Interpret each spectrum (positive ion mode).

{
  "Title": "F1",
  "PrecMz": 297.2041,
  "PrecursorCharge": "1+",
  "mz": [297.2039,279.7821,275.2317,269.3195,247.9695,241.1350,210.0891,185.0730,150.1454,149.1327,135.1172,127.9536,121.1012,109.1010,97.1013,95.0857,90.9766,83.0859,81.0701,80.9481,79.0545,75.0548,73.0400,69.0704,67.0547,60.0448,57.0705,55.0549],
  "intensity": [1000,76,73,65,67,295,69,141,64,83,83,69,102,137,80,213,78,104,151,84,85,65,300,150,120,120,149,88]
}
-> Ion formula probably C15H30NaO4+. A better scan would help confirm this. RT = 5.1 min

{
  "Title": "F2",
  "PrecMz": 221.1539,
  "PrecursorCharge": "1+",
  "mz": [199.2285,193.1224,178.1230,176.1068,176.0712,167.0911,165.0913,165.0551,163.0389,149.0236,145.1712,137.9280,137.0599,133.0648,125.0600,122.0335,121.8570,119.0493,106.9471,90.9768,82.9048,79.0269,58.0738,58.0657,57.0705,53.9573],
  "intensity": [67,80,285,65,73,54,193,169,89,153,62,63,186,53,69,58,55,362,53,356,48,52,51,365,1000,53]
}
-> Likely 2,6-Di-tert-butyl-1,4-benzoquinone, CC(C)(C)C1=CC(=O)C=C(C(C)(C)C)C1=O (C14H20O2, [M+H]+). A better scan would help confirm this. Estimated probability 0.75. RT = 5.1 min.
Peak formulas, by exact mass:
- 193.1224 C12H17O2+ (loss of C2H4)
- 165.0913 C10H13O2+ (*C1=CC(=O)C=C(C(C)(C)C)C1=O)
- 137.0599 C8H9O2+ (loss of C6H12)
- 133.0648 C9H9O+ (loss of C5H12O)
- 125.0600 C7H9O2+ (loss of C7H12)
- 119.0493 C8H7O+
- 57.0705 C4H9+ (*C(C)(C)C)
Ranked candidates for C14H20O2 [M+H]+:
- 2,6-Di-tert-butyl-1,4-benzoquinone, CC(C)(C)C1=CC(=O)C=C(C(C)(C)C)C1=O: 0.75
- CC(C)(C)C1=CC(=O)C(C(C)(C)C)=CC1=O: 0.08
- not listed: 0.17

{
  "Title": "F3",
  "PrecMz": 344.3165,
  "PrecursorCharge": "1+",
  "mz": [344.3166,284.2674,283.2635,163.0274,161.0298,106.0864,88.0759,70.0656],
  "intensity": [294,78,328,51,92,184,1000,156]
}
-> [M+H]+ of C20H41NO3; a weak lead is N,N-bis(2-hydroxyethyl)hexadecanamide, CCCCCCCCCCCCCCCC(=O)N(CCO)CCO or something close to it. Estimated probability 0.65. RT = 5.1 min.
Peak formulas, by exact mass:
- 344.3166 C20H42NO3+ (precursor)
- 283.2635 C18H35O2+ (loss of C2H7NO)
- 106.0864 C4H12NO2+
- 88.0759 C4H10NO+
- 70.0656 C4H8N+
Ranked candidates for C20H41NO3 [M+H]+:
- N,N-bis(2-hydroxyethyl)hexadecanamide, CCCCCCCCCCCCCCCC(=O)N(CCO)CCO: 0.65
- 2-(2-hydroxyethylamino)ethyl hexadecanoate, CCCCCCCCCCCCCCCC(=O)OCCNCCO (in silico): 0.04
- not listed: 0.31

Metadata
Species: Homo sapiens
MS platform: Q Exactive
Sample metadata: material: human milk
